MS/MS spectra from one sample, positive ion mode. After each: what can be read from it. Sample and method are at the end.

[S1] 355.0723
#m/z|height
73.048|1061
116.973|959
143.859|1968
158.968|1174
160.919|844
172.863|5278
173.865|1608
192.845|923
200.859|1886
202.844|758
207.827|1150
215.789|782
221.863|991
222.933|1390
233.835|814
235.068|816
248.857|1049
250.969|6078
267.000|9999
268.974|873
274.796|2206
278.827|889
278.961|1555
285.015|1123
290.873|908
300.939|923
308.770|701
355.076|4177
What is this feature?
Reads as siloxane background ion. A better scan would help confirm this. Estimated probability 0.92. Elutes at 14.5 min.

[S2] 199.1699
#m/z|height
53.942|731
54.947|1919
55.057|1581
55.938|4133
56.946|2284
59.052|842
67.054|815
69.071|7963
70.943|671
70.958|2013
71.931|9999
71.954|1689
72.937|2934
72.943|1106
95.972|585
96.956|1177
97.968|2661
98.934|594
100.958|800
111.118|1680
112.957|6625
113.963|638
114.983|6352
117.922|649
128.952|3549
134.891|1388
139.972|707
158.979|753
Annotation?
Ion formula probably C12H23O2+. Much of the strong signal is not assigned to this ion. Elutes at 14.5 min.

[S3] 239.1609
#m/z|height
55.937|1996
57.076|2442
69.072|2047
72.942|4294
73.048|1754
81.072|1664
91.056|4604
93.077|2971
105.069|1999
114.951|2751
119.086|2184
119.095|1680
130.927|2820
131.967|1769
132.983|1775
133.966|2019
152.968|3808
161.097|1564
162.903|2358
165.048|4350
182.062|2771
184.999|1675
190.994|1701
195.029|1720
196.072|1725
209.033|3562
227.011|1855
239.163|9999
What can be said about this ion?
Ion formula probably C12H24NaO3+. This ion alone may not settle the call. Much of the strong signal is not assigned to this ion. Elutes at 14.6 min.

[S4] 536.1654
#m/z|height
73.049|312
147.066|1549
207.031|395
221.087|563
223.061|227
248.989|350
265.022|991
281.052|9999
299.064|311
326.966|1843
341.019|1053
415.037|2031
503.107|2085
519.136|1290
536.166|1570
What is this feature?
Reads as siloxane background ion. Estimated probability 0.95. Elutes at 14.5 min.

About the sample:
Species: Homo sapiens
MS platform: Q-Tof Premier
Study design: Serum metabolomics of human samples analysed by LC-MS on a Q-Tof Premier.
Method: Q-Tof Premier
Material: serum
Project: serum metabolomics
Tags: serum, metabolomics
